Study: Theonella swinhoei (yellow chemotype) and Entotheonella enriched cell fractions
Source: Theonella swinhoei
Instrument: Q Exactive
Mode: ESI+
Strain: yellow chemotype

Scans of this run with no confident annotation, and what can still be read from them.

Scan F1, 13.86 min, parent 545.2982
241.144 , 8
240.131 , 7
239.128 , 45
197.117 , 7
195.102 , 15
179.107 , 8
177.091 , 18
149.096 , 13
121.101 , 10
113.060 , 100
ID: Small ions: 121.101 C9H13+, 113.060 C6H9O2+. Tentative formulas, best first: C27H45O11+, score 0.27.

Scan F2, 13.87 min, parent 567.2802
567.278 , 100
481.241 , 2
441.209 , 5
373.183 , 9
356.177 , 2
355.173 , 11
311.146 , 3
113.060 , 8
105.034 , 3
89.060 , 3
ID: Small ions: 113.060 C6H9O2+, 89.060 C4H9O2+. Possible markers: 89.060 (polyethylene glycol unit).

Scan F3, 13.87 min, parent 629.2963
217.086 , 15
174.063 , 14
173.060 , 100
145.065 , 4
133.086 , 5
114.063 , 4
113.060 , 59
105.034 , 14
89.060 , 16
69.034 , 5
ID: Small ions: 113.060 C6H9O2+, 89.060 C4H9O2+. Possible markers: 89.060 (polyethylene glycol unit).

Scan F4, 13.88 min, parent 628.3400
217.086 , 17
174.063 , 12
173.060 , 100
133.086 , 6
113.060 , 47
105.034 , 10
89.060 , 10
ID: Small ions: 113.060 C6H9O2+, 89.060 C4H9O2+.

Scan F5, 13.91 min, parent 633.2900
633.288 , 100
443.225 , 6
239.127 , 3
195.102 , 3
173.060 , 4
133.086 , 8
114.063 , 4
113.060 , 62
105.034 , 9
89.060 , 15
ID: Small ions: 113.060 C6H9O2+, 89.060 C4H9O2+. Possible markers: 89.060 (polyethylene glycol unit).

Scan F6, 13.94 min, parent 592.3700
590.266 , 11
241.143 , 16 (C13H21O4+)
197.117 , 21 (C11H17O3+)
179.107 , 9 (C11H15O2+)
151.112 , 5 (C10H15O+)
133.086 , 10
114.063 , 7
113.060 , 100 (C6H9O2+)
105.034 , 8 (C7H5O+)
89.060 , 21 (C4H9O2+)
ID: Tentative composition C29H54NO11+. Confidence 0.51.

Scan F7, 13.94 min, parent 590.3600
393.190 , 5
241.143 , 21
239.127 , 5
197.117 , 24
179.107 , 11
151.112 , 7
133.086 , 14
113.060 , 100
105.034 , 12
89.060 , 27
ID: Small ions: 113.060 C6H9O2+, 89.060 C4H9O2+. Possible markers: 89.060 (polyethylene glycol unit).

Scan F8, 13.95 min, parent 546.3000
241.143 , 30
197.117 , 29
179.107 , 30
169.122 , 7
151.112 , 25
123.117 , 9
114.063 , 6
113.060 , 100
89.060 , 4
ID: Small ions: 123.117 C9H15+, 113.060 C6H9O2+.
